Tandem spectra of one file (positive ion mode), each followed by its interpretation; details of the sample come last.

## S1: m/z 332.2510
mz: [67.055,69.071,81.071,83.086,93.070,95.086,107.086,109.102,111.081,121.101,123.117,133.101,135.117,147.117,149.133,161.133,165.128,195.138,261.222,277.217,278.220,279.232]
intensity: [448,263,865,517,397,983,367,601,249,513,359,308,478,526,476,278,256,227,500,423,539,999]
Mass differences fit 3 H2O to 278.220. Small ions: 123.117 C9H15+, 121.101 C9H13+, 111.081 C7H11O+, 109.102 C8H13+, 107.086 C8H11+, 95.086 C7H11+, 93.070 C7H9+, 83.086 C6H11+, 81.071 C6H9+, 69.071 C5H9+, 67.055 C5H7+. Retention time: 12.9 min.

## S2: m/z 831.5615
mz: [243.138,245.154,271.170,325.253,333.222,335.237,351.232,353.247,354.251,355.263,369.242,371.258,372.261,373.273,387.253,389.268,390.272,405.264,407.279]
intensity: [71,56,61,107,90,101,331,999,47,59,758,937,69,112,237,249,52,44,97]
Ion formula probably C48H79O11+. This ion alone may not settle the call. Confidence 0.83. Retention time: 12.9 min.
Peaks: m/z 407.279 C24H39O5+; m/z 405.264 C24H37O5+; m/z 389.268 C24H37O4+; m/z 387.253 C24H35O4+; m/z 373.273 C24H37O3+; m/z 371.258 C24H35O3+; m/z 369.242 C24H33O3+; m/z 355.263 C24H35O2+; m/z 353.247 C24H33O2+; m/z 351.232 C24H31O2+; m/z 335.237 C24H31O+; m/z 333.222 C24H29O+; m/z 325.253 C23H33O+; m/z 271.170 C18H23O2+; m/z 245.154 C16H21O2+; m/z 243.138 C16H19O2+

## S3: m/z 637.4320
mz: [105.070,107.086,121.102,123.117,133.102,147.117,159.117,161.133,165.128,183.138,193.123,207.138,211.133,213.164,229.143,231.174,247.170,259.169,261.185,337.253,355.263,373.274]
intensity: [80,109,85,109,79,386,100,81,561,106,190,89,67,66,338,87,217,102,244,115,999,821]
Ion C36H61O9+, likely [M+H]+ of C36H60O9; structure open. Confidence 0.82. Retention time: 12.9 min.
Peaks: m/z 373.274 C24H37O3+; m/z 355.263 C24H35O2+; m/z 337.253 C24H33O+; m/z 261.185 C17H25O2+; m/z 259.169 C17H23O2+; m/z 247.170 C16H23O2+; m/z 231.174 C16H23O+; m/z 213.164 C16H21+; m/z 211.133 C12H19O3+; m/z 207.138 C13H19O2+; m/z 193.123 C12H17O2+; m/z 183.138 C11H19O2+; m/z 165.128 C11H17O+; m/z 161.133 C12H17+; m/z 159.117 C12H15+; m/z 147.117 C11H15+; m/z 133.102 C10H13+; m/z 123.117 C9H15+; m/z 121.102 C9H13+; m/z 107.086 C8H11+; m/z 105.070 C8H9+

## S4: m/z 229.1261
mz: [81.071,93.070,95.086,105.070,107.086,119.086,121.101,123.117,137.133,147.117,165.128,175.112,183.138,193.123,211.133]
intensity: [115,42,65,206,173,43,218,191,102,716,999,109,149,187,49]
Ion formula probably C12H21O2S+. This spectrum alone may not be enough to confirm it. Confidence 0.81. Retention time: 12.9 min.
Peaks: m/z 193.123 C12H17O2+ (H4S lost); m/z 183.138 C11H19O2+ (CH2S lost); m/z 175.112 C12H15O+ (H6OS lost); m/z 165.128 C11H17O+ (CH4OS lost); m/z 147.117 C11H15+ (CH6O2S lost); m/z 137.133 C10H17+ (C2H4O2S lost); m/z 123.117 C9H15+ (C3H6O2S lost); m/z 121.101 C9H13+ (C3H8O2S lost); m/z 119.086 C9H11+ (C3H10O2S lost); m/z 107.086 C8H11+ (C4H10O2S lost); m/z 105.070 C8H9+ (C4H12O2S lost); m/z 95.086 C7H11+ (C5H10O2S lost); m/z 93.070 C7H9+ (C5H12O2S lost); m/z 81.071 C6H9+ (C6H12O2S lost)

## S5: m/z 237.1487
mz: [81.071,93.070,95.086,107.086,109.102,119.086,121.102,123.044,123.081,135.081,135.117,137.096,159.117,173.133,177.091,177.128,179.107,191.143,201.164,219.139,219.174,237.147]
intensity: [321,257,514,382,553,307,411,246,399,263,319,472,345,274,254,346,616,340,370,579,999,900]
Mass differences fit H2O to 219.139, CH2O2 to 191.143, C2H4O2 to 177.128, CH2O2 + H2O to 173.133. Small ions: 173.133 C13H17+, 159.117 C12H15+, 135.117 C10H15+, 121.102 C9H13+, 119.086 C9H11+, 109.102 C8H13+, 107.086 C8H11+, 95.086 C7H11+, 93.070 C7H9+, 81.071 C6H9+. Retention time: 13.0 min.

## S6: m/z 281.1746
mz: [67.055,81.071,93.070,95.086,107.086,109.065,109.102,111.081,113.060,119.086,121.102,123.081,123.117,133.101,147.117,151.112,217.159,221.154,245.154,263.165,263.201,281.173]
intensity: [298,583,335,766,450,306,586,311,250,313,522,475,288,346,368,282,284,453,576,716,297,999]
Mass differences fit H2O to 263.165, 2 H2O to 245.154, C2H4O2 to 221.154, CH2O2 + H2O to 217.159. Small ions: 147.117 C11H15+, 133.101 C10H13+, 123.117 C9H15+, 121.102 C9H13+, 119.086 C9H11+, 111.081 C7H11O+, 109.102 C8H13+, 109.065 C7H9O+, 107.086 C8H11+, 95.086 C7H11+, 93.070 C7H9+, 81.071 C6H9+, 67.055 C5H7+. Retention time: 13.2 min.

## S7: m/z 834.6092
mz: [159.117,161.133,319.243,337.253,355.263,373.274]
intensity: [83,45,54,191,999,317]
Ion formula probably C48H84NO10+. Confidence 0.62. Retention time: 13.2 min.
Peaks: m/z 373.274 C24H37O3+; m/z 355.263 C24H35O2+; m/z 337.253 C24H33O+; m/z 319.243 C24H31+; m/z 161.133 C12H17+; m/z 159.117 C12H15+

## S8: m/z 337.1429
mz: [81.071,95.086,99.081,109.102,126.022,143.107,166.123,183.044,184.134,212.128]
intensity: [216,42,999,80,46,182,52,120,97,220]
Ion formula probably C13H25N2O6S+. This spectrum alone may not be enough to confirm it. Confidence 0.51. Retention time: 13.2 min.
Peaks: m/z 212.128 C11H18NO3+ (C2H7NO3S lost); m/z 184.134 C10H18NO2+ (C3H7NO4S lost); m/z 183.044 C4H11N2O4S+ (C9H14O2 lost); m/z 166.123 C10H16NO+ (C3H9NO5S lost); m/z 143.107 C8H15O2+ (C5H10N2O4S lost); m/z 126.022 C2H8NO3S+; m/z 109.102 C8H13+; m/z 99.081 C6H11O+; m/z 95.086 C7H11+; m/z 81.071 C6H9+

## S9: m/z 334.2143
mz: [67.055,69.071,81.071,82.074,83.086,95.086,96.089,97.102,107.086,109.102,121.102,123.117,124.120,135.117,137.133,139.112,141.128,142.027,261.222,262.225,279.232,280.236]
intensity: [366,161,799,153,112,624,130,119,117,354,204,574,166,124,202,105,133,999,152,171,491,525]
Small ions: 137.133 C10H17+, 135.117 C10H15+, 123.117 C9H15+, 121.102 C9H13+, 109.102 C8H13+, 107.086 C8H11+, 97.102 C7H13+, 95.086 C7H11+, 83.086 C6H11+, 81.071 C6H9+, 69.071 C5H9+, 67.055 C5H7+. Retention time: 13.2 min.

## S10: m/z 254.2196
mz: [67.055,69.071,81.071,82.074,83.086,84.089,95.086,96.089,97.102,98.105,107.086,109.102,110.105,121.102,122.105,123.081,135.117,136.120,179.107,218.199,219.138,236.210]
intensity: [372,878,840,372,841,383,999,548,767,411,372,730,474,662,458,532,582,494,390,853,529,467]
Ion formula probably C16H29O2+. The selected precursor is its M+1 isotope peak. Confidence 0.81. Retention time: 13.3 min.

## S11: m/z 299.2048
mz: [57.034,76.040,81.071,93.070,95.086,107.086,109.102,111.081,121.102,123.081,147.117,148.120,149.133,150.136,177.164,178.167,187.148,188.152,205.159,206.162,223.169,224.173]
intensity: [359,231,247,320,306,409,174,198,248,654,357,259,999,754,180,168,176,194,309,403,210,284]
Ion formula C16H28NO4+; adduct and structure open. The selected precursor is its M+1 isotope peak. Confidence 0.90. Retention time: 13.3 min.

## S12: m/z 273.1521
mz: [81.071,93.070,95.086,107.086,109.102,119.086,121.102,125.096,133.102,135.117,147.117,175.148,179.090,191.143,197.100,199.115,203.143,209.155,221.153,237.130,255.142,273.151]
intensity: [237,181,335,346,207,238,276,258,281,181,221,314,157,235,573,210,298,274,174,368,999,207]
Mass differences fit H2O to 255.142. Small ions: 135.117 C10H15+, 121.102 C9H13+, 109.102 C8H13+, 107.086 C8H11+, 95.086 C7H11+, 93.070 C7H9+, 81.071 C6H9+. Retention time: 13.4 min.

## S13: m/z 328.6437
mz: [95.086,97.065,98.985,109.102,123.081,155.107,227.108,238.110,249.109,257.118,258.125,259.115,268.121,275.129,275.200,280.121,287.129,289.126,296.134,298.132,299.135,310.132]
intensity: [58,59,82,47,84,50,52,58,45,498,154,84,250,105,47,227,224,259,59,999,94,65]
Small ions: 97.065 C6H9O+, 95.086 C7H11+. Retention time: 13.5 min.

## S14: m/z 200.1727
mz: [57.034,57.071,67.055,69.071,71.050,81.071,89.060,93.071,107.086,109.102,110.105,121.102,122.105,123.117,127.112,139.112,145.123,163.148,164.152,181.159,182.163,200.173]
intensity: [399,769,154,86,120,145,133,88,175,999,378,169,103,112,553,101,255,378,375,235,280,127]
Ion formula C12H23O2+; adduct and structure open. The selected precursor is its M+1 isotope peak. Confidence 0.98. Retention time: 13.6 min.

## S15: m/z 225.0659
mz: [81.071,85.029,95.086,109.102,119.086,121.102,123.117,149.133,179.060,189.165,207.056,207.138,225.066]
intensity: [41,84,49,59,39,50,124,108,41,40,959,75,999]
Likely phenazine-1-carboxylic acid, O=C(O)c1cccc2nc3ccccc3nc12 or a close isomer (C13H8N2O2, [M+H]+). Confidence 0.71. Retention time: 13.6 min.
Ranked candidates for C13H8N2O2 [M+H]+: phenazine-1-carboxylic acid, O=C(O)c1cccc2nc3ccccc3nc12 (0.35); not listed (0.65)
Peaks: m/z 225.066 C13H9N2O2+ precursor; m/z 207.056 C13H7N2O+ (H2O lost); m/z 179.060 C12H7N2+ (CH2O2 lost)

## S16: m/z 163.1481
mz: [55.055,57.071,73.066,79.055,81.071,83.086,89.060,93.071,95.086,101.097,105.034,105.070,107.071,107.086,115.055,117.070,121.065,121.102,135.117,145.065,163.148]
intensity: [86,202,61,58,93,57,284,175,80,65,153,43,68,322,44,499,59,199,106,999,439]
Ion formula C12H19+; adduct and structure open. This ion alone may not settle the call. Retention time: 13.6 min.

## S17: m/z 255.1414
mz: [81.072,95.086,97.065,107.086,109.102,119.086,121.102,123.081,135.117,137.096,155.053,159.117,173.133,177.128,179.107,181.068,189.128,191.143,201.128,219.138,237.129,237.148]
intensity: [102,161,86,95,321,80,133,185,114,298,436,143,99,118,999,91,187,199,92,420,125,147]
Ion C14H23O2S+, likely [M+H]+ of C14H22O2S; structure open. Confidence 0.81. Retention time: 13.7 min.
Peaks: m/z 219.138 C14H19O2+ (H4S lost); m/z 201.128 C14H17O+ (H6OS lost); m/z 191.143 C13H19O+ (CH4OS lost); m/z 189.128 C13H17O+ (CH6OS lost); m/z 181.068 C10H13OS+ (C4H10O lost); m/z 179.107 C11H15O2+ (C3H8S lost); m/z 177.128 C12H17O+ (C2H6OS lost); m/z 173.133 C13H17+ (CH6O2S lost); m/z 159.117 C12H15+ (C2H8O2S lost); m/z 155.053 C8H11OS+ (C6H12O lost); m/z 137.096 C9H13O+ (C5H10OS lost); m/z 135.117 C10H15+ (C4H8O2S lost); m/z 123.081 C8H11O+ (C6H12OS lost); m/z 121.102 C9H13+ (C5H10O2S lost); m/z 119.086 C9H11+ (C5H12O2S lost); m/z 109.102 C8H13+ (C6H10O2S lost); m/z 107.086 C8H11+ (C6H12O2S lost); m/z 97.065 C6H9O+ (C8H14OS lost); m/z 95.086 C7H11+ (C7H12O2S lost)

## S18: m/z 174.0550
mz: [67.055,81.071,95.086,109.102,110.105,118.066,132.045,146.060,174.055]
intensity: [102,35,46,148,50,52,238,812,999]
Mass differences fit CO to 146.060, C2H2O to 132.045. Ranked ion formulas (unconfirmed): C10H8NO2+ (score 0.92, explains 49%). Assuming C10H8NO2+: peaks explained: 146.060 C9H8NO+, 132.045 C8H6NO+, 118.066 C8H8N+. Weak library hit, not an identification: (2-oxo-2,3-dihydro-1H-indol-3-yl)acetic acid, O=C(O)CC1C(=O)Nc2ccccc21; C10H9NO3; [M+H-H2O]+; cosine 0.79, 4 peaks. Retention time: 13.8 min.

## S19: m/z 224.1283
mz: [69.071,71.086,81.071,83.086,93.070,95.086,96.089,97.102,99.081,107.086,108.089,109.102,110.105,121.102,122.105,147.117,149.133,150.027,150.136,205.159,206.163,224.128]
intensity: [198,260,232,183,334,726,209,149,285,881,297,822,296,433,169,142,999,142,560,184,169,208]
Ion formula probably C12H18NO3+. Confidence 0.81. Retention time: 13.8 min.
Peaks: m/z 224.128 C12H18NO3+ precursor; m/z 149.133 C11H17+ (CHNO3 lost); m/z 147.117 C11H15+ (CH3NO3 lost); m/z 121.102 C9H13+ (C3H5NO3 lost); m/z 109.102 C8H13+ (C4H5NO3 lost); m/z 107.086 C8H11+ (C4H7NO3 lost); m/z 99.081 C6H11O+ (C6H7NO2 lost); m/z 97.102 C7H13+ (C5H5NO3 lost); m/z 95.086 C7H11+ (C5H7NO3 lost); m/z 93.070 C7H9+ (C5H9NO3 lost); m/z 83.086 C6H11+ (C6H7NO3 lost); m/z 81.071 C6H9+ (C6H9NO3 lost); m/z 71.086 C5H11+ (C7H7NO3 lost); m/z 69.071 C5H9+ (C7H9NO3 lost)

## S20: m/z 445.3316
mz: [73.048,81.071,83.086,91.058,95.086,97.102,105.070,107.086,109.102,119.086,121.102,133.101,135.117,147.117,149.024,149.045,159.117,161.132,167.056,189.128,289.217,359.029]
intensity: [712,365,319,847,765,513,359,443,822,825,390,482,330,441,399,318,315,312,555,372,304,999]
Ion C28H45O4+, likely [M+H]+ of C28H44O4; structure open. Confidence 0.82. Retention time: 13.9 min.
Peaks: m/z 289.217 C19H29O2+ (C9H16O2 lost); m/z 189.128 C13H17O+; m/z 161.132 C12H17+; m/z 159.117 C12H15+; m/z 149.024 C8H5O3+; m/z 147.117 C11H15+; m/z 135.117 C10H15+; m/z 133.101 C10H13+; m/z 121.102 C9H13+; m/z 119.086 C9H11+; m/z 109.102 C8H13+; m/z 107.086 C8H11+; m/z 105.070 C8H9+; m/z 97.102 C7H13+; m/z 95.086 C7H11+; m/z 83.086 C6H11+; m/z 81.071 C6H9+

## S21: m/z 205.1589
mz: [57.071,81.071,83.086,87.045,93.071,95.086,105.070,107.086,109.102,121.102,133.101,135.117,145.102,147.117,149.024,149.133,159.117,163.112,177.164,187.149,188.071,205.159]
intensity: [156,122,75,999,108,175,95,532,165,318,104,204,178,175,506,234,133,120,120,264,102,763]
Ion formula C14H21O+; adduct and structure open. Confidence 1.00. Retention time: 13.9 min.
Peaks: m/z 205.159 C14H21O+ precursor; m/z 187.149 C14H19+ (H2O lost); m/z 177.164 C13H21+ (CO lost); m/z 163.112 C11H15O+ (C3H6 lost); m/z 159.117 C12H15+ (C2H6O lost); m/z 149.133 C11H17+ (C3H4O lost); m/z 147.117 C11H15+ (C3H6O lost); m/z 145.102 C11H13+ (C3H8O lost); m/z 135.117 C10H15+ (C4H6O lost); m/z 133.101 C10H13+ (C4H8O lost); m/z 121.102 C9H13+ (C5H8O lost); m/z 109.102 C8H13+ (C6H8O lost); m/z 107.086 C8H11+ (C6H10O lost); m/z 105.070 C8H9+ (C6H12O lost); m/z 95.086 C7H11+ (C7H10O lost); m/z 93.071 C7H9+ (C7H12O lost); m/z 83.086 C6H11+ (C8H10O lost); m/z 81.071 C6H9+ (C8H12O lost); m/z 57.071 C4H9+ (C10H12O lost)

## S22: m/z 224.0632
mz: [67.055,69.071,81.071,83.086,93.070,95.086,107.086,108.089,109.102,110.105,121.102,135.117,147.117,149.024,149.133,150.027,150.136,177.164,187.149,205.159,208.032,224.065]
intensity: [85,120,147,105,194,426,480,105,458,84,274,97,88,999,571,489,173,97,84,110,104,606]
Unassigned. Retention time: 13.9 min.

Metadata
Sample origin: Mus musculus
Acquired on: Q-Exactive
Study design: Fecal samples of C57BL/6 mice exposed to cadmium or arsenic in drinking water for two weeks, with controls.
Run details: medium: drinking water; material: feces; strain: C57BL/6; time: 2 weeks exposure; method: nanoLC Q-Exactive positive DDA
Data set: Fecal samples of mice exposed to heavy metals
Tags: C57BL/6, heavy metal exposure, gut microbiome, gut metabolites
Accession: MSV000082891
